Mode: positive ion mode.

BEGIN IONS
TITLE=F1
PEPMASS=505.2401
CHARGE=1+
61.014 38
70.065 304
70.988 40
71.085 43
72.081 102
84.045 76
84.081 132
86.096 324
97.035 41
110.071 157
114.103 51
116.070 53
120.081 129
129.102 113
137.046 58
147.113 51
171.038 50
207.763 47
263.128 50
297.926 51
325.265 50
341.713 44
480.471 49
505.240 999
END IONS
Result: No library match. Candidate ion formulas, none certain: C23H33N6O7+, score 0.09. By mass alone: 147.113 C6H15N2O2+, 137.046 C5H5N4O+, 129.102 C6H13N2O+, 120.081 C8H10N+, 116.070 C5H10NO2+, 110.071 C5H8N3+, 86.096 C5H12N+, 84.081 C5H10N+, 84.045 C4H6NO+, 72.081 C4H10N+, 71.085 C5H11+, 70.065 C4H8N+. RT = 3.9 min

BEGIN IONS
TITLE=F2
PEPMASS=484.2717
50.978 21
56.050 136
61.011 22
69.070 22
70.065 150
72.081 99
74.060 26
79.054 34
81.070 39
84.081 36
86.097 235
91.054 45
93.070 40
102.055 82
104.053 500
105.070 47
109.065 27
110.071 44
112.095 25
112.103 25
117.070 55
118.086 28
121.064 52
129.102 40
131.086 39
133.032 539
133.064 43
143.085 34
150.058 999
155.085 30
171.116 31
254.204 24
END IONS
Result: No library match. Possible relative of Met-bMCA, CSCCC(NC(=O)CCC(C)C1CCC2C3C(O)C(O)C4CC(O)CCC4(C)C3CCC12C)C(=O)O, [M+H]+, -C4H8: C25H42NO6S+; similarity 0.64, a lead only. Candidate ion formulas, none certain: C25H42NO6S+, score 0.34. By mass alone: 121.064 C8H9O+, 117.070 C9H9+, 102.055 C4H8NO2+, 86.097 C5H12N+, 72.081 C4H10N+, 70.065 C4H8N+, 56.050 C3H6N+. RT = 3.8 min

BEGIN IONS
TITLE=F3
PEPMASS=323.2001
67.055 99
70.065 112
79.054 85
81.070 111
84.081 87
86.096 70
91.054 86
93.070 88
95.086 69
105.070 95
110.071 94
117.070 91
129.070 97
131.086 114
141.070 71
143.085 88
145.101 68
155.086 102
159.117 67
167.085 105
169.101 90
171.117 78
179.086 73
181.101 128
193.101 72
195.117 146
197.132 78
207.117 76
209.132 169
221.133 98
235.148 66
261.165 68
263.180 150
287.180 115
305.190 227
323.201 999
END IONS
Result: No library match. No formula scored well. Precursor loses H2O to 305.190, C2H4O2 to 263.180. By mass alone: 171.117 C13H15+, 169.101 C13H13+, 159.117 C12H15+, 155.086 C12H11+, 145.101 C11H13+, 143.085 C11H11+, 141.070 C11H9+, 131.086 C10H11+, 129.070 C10H9+, 117.070 C9H9+, 110.071 C5H8N3+, 105.070 C8H9+, 95.086 C7H11+, 93.070 C7H9+, 91.054 C7H7+, 86.096 C5H12N+, 84.081 C5H10N+, 81.070 C6H9+, 79.054 C6H7+, 70.065 C4H8N+, 67.055 C5H7+. RT = 3.8 min

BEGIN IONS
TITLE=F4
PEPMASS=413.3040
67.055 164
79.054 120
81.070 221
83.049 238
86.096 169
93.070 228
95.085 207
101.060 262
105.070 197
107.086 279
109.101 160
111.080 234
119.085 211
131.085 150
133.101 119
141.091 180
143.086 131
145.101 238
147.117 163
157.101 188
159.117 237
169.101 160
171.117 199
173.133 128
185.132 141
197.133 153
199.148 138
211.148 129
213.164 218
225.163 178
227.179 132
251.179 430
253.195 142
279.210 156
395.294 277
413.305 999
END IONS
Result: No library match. No formula scored well. Precursor loses H2O to 395.294. By mass alone: 173.133 C13H17+, 171.117 C13H15+, 169.101 C13H13+, 159.117 C12H15+, 157.101 C12H13+, 147.117 C11H15+, 145.101 C11H13+, 143.086 C11H11+, 141.091 C8H13O2+, 133.101 C10H13+, 131.085 C10H11+, 119.085 C9H11+, 111.080 C7H11O+, 109.101 C8H13+, 107.086 C8H11+, 105.070 C8H9+, 101.060 C5H9O2+, 95.085 C7H11+, 93.070 C7H9+, 86.096 C5H12N+, 83.049 C5H7O+, 81.070 C6H9+, 79.054 C6H7+, 67.055 C5H7+. RT = 3.8 min

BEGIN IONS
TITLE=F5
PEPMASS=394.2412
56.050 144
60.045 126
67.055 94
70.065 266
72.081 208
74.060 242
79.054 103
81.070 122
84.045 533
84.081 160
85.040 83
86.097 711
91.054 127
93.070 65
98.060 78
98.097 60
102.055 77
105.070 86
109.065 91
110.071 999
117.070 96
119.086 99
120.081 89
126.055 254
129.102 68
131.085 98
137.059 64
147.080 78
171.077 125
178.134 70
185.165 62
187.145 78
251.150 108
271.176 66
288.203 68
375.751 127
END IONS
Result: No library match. No formula scored well. By mass alone: 171.077 C7H11N2O3+, 131.085 C10H11+, 129.102 C6H13N2O+, 126.055 C6H8NO2+, 120.081 C8H10N+, 119.086 C9H11+, 117.070 C9H9+, 110.071 C5H8N3+, 109.065 C7H9O+, 105.070 C8H9+, 102.055 C4H8NO2+, 98.097 C6H12N+, 98.060 C5H8NO+, 93.070 C7H9+, 91.054 C7H7+, 86.097 C5H12N+, 85.040 C3H5N2O+, 84.081 C5H10N+, 84.045 C4H6NO+, 81.070 C6H9+, 79.054 C6H7+, 74.060 C3H8NO+, 72.081 C4H10N+, 70.065 C4H8N+, 67.055 C5H7+, 60.045 C2H6NO+, 56.050 C3H6N+. RT = 3.9 min

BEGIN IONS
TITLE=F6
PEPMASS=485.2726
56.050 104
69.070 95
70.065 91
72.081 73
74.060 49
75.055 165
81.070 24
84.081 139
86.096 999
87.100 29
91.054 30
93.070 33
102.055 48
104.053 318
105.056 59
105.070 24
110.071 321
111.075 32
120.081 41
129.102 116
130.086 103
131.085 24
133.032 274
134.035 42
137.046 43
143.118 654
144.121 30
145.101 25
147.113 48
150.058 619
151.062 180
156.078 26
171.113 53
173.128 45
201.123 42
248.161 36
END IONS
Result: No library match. No formula scored well. By mass alone: 143.118 C7H15N2O+, 130.086 C6H12NO2+, 129.102 C6H13N2O+, 110.071 C5H8N3+, 86.096 C5H12N+, 84.081 C5H10N+, 75.055 C2H7N2O+, 72.081 C4H10N+, 70.065 C4H8N+, 69.070 C5H9+, 56.050 C3H6N+. RT = 3.9 min

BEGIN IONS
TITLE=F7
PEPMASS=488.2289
70.065 999 C4H8N+
72.081 27
84.081 25
86.097 150 C5H12N+
110.071 50 C5H8N3+
120.081 43 C8H10N+
125.071 30
130.065 347 C9H8N+
132.081 51 C9H10N+
143.117 25
146.060 25
159.092 456 C10H11N2+
170.060 457 C11H8NO+
188.071 227 C11H10NO2+
205.097 154 C11H13N2O2+
215.081 21
239.118 108 C15H15N2O+
256.145 128 C15H18N3O+
267.113 37
284.140 97 C16H18N3O2+
294.124 58 C17H16N3O2+
302.150 683 C16H20N3O3+
340.129 55 C18H18N3O4+
346.155 20
425.196 31
443.209 61 C26H27N4O3+ (loss of CH3NO)
471.202 58 C27H27N4O4+ (loss of NH3)
488.225 106 precursor
END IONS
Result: Likely NC(Cc1c[nH]c2ccccc12)C(=O)N1CCCC1C(=O)NC(Cc1c[nH]c2ccccc12)C(=O)O or a close isomer (C27H29N5O4, [M+H]+). RT = 3.8 min.
Structure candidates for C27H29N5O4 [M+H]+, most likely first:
- 0.73 NC(Cc1c[nH]c2ccccc12)C(=O)N1CCCC1C(=O)NC(Cc1c[nH]c2ccccc12)C(=O)O
- 0.27 not listed

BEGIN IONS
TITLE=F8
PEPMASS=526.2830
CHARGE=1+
56.050 171 C3H6N+
69.070 101 C5H9+
70.065 237 C4H8N+
72.081 117 C4H10N+
79.054 144 C6H7+
81.070 166 C6H9+
84.081 102 C5H10N+
86.096 324 C5H12N+
91.054 111 C7H7+
93.070 168 C7H9+
97.065 88 C6H9O+
102.055 79 C4H8NO2+
104.053 552 C4H10NS+
104.107 60 C5H14NO+
105.070 115 C8H9+
107.049 65 C7H7O+
109.065 209 C7H9O+
110.071 70
117.070 141 C9H9+
118.086 62 C5H12NO2+
119.086 110 C9H11+
120.081 123 C8H10N+
129.070 82 C10H9+
129.102 131
131.085 127 C10H11+
133.032 522 C5H9O2S+
133.100 60 C10H13+
143.086 76 C11H11+
145.101 55 C11H13+
149.095 80 C10H13O+
150.058 999 C5H12NO2S+
155.086 56 C12H11+
157.101 60 C12H13+
159.080 59 C11H11O+
169.101 56 C13H13+
209.131 57
END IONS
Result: Ion formula probably C27H44NO7S+. RT = 3.9 min

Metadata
Source given for the study: environmental samples
Mass spectrometer: Q Exactive
Preparation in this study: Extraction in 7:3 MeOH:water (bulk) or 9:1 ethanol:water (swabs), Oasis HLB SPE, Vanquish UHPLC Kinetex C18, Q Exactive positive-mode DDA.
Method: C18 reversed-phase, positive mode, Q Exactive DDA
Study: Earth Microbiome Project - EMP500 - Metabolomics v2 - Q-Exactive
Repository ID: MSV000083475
